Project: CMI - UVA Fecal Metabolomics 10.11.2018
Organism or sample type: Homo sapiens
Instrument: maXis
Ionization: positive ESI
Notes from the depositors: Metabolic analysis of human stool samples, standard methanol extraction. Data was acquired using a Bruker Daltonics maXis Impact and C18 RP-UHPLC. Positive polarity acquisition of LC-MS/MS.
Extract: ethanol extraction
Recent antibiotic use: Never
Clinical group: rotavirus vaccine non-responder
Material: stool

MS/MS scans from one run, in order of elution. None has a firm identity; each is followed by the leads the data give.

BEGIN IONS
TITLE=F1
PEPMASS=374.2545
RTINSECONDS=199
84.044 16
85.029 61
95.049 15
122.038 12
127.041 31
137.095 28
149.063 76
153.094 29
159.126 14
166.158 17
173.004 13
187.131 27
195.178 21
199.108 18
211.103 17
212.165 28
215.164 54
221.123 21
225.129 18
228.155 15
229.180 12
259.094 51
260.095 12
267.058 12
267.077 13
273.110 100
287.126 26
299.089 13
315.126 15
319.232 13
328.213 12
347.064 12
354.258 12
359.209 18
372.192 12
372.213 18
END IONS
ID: Losses from the precursor: C2H6O to 328.213. Low-mass fragments fit 85.029 C4H5O2+, 84.044 C4H6NO+. No formula scored well. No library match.

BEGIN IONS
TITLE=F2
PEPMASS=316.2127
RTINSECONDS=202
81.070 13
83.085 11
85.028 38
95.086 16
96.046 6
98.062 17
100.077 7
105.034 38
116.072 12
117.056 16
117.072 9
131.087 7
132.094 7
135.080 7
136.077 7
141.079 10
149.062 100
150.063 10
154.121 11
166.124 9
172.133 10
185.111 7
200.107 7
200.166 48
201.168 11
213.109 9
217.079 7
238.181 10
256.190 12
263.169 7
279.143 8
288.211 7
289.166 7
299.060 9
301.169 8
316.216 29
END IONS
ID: Ion formula probably C16H30NO5+.
Assigned peaks: 81.070: C6H9+; 85.028: C4H5O2+; 95.086: C7H11+; 96.046: C5H6NO+; 105.034: C7H5O+; 117.056: C5H9O3+; 131.087: C10H11+; 136.077: C8H10NO+; 166.124: C10H16NO+; 200.166: C11H22NO2+; 238.181: C14H24NO2+; 316.216: C16H30NO5+ precursor
Chance of each structure for C16H26O5 [M+NH4]+: CCCCCC(=O)CCC1C(O)CC(=O)C1CCC(=O)O 0.14; 13,14-dihydro-15-keto-tetranor Prostaglandin D2, CCCCCC(=O)CCC1C(=O)CC(O)C1CCC(=O)O 0.04; not listed 0.82

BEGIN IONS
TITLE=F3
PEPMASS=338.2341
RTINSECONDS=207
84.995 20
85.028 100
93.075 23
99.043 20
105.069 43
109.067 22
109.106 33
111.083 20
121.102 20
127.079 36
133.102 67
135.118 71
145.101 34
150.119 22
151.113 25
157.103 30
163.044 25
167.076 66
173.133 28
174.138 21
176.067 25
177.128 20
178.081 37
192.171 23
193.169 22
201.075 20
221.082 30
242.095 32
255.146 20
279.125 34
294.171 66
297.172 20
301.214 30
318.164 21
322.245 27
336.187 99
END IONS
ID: Low-mass fragments fit 173.133 C13H17+, 151.113 C10H15O+, 145.101 C11H13+, 135.118 C10H15+, 133.102 C10H13+, 121.102 C9H13+, 85.028 C4H5O2+. No formula scored well. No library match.

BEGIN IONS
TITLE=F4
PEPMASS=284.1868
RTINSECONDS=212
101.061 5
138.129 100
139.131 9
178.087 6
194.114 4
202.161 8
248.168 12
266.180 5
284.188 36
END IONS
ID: Ion formula probably C15H26NO4+. This scan alone may not settle the call.
Assigned peaks: 101.061: C5H9O2+; 138.129: C9H16N+; 202.161: C14H20N+; 284.188: C15H26NO4+ precursor

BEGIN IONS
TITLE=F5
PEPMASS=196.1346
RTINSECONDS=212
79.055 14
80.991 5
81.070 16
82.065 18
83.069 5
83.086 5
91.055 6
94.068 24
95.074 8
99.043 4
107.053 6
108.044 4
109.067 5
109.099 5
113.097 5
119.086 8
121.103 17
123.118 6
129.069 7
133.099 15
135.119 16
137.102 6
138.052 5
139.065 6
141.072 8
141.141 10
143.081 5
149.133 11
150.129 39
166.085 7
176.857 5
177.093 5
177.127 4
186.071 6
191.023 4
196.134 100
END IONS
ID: The ion is C11H18NO2+.

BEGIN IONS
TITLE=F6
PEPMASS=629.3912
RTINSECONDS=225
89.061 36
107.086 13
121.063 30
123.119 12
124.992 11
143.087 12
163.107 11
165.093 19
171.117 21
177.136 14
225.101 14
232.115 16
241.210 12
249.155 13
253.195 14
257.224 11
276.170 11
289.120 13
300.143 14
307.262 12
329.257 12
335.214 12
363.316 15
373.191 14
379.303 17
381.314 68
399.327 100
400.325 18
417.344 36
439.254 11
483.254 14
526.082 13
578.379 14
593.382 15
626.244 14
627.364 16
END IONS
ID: The ion is C33H57O11+. This scan alone may not settle the call.

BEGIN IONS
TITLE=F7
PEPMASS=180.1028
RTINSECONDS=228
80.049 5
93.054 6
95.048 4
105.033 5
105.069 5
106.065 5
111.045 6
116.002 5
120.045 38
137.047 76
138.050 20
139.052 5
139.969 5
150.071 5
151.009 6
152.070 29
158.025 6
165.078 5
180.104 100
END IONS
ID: Losses from the precursor: C2H4 to 152.070. Tentative formulas, best first: C10H14NO2+, score 0.64. If right, neutral C10H13NO2, [M+H]+. Under C10H14NO2+: fragments: 152.070 C8H10NO2+, 120.045 C7H6NO+, 111.045 C6H7O2+, 106.065 C7H8N+, 80.049 C5H6N+. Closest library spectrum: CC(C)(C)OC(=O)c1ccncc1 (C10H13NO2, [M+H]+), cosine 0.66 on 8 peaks; too weak to name it.

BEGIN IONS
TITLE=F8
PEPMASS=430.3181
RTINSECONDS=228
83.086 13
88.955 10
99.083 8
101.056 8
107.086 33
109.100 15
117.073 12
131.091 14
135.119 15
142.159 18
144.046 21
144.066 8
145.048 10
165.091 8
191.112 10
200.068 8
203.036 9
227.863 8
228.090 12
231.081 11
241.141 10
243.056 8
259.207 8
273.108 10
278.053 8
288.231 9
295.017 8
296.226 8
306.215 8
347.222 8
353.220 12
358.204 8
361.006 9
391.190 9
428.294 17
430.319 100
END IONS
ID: Ion formula probably C23H44NO6+.

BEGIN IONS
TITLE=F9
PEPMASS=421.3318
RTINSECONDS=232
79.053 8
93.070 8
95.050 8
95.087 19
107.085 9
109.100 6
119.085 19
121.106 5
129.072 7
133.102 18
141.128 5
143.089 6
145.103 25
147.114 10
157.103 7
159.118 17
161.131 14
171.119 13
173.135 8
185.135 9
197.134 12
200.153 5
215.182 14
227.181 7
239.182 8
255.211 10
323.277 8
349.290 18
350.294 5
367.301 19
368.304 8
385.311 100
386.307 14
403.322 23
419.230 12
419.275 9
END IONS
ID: The ion is C26H45O4+. This scan alone may not settle the call.
Assigned peaks: 93.070: C7H9+; 95.050: C6H7O+; 95.087: C7H11+; 133.102: C10H13+; 141.128: C9H17O+; 145.103: C11H13+; 159.118: C12H15+; 197.134: C15H17+; 215.182: C16H23+; 227.181: C17H23+; 349.290: C26H37+; 367.301: C26H39O+; 385.311: C26H41O2+; 403.322: C26H43O3+
Chance of each structure for C26H44O4 [M+H]+: Obeticholic acid, CCC1C(O)C2C3CCC(C(C)CCC(=O)O)C3(C)CCC2C2(C)CCC(O)CC12 0.23; not listed 0.77

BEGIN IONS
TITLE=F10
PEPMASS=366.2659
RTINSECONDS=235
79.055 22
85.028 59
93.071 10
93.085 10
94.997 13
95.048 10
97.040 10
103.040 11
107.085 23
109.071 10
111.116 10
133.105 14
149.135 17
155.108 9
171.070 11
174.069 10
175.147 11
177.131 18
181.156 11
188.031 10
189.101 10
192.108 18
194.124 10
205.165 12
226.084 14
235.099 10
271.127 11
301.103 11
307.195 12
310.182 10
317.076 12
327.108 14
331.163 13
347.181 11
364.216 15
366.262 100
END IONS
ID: Low-mass fragments fit 155.108 C9H15O2+, 97.040 C4H5N2O+, 79.055 C6H7+. No formula scored well. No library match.

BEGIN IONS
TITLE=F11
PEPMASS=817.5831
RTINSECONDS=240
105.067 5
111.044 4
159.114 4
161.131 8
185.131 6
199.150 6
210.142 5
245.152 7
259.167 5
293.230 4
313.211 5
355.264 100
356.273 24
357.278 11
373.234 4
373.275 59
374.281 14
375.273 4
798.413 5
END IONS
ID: Ion formula probably C48H81O10+.
Assigned peaks: 355.264: C24H35O2+; 356.273: C24H36O2+•; 373.275: C24H37O3+
Chance of each structure for C24H40O5 [2M+H]+: cholic acid, CC(CCC(=O)O)C1CCC2C3C(O)CC4CC(O)CCC4(C)C3CC(O)C12C 0.30; not listed 0.70

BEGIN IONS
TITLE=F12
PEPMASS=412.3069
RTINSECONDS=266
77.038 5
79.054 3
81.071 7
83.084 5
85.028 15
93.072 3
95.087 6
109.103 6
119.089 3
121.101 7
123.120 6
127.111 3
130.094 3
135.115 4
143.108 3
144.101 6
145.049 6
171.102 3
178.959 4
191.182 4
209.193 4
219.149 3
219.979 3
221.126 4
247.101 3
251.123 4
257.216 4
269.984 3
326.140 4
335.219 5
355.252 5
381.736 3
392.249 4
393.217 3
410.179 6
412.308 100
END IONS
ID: Ion formula probably C23H42NO5+.

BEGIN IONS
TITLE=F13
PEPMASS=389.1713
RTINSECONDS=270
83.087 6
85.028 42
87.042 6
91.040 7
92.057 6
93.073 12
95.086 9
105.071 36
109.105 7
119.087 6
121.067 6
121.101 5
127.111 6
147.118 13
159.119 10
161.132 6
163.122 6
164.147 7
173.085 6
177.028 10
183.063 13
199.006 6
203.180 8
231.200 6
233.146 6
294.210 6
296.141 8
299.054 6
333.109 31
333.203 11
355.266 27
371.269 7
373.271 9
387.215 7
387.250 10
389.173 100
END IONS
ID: Ion formula probably C16H31NaO7P+. Another ion of the same compound would help confirm this.

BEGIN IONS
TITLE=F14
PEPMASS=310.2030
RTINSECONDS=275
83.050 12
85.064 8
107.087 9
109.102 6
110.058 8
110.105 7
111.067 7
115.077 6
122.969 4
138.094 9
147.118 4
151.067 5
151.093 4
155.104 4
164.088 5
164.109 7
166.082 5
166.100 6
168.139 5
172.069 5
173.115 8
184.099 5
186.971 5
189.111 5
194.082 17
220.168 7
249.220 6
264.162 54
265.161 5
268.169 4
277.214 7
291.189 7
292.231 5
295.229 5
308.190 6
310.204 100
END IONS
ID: Likely formula C17H27NO4 ([M+H]+, ion C17H28NO4+).

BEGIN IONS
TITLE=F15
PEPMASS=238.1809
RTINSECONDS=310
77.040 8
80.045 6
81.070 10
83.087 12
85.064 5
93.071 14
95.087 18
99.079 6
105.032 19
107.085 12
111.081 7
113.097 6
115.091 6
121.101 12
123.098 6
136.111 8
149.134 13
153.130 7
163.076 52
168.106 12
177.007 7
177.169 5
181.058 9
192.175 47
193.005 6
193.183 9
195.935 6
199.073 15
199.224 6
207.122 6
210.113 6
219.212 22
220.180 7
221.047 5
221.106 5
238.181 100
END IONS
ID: The ion is C14H24NO2+.

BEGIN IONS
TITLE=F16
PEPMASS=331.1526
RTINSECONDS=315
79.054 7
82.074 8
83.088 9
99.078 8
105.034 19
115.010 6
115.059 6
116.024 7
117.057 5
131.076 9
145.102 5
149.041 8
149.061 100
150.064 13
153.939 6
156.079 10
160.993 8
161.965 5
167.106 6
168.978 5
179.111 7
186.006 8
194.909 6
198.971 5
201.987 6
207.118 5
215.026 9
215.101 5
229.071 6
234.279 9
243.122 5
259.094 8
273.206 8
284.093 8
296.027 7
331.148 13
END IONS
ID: Ion formula probably C17H24NaO5+.
Assigned peaks: 79.054: C6H7+; 105.034: C7H5O+; 145.102: C11H13+; 149.061: C9H9O2+; 167.106: C8H16NaO2+; 207.118: C16H15+; 243.122: C10H20NaO5+; 259.094: C13H16NaO4+
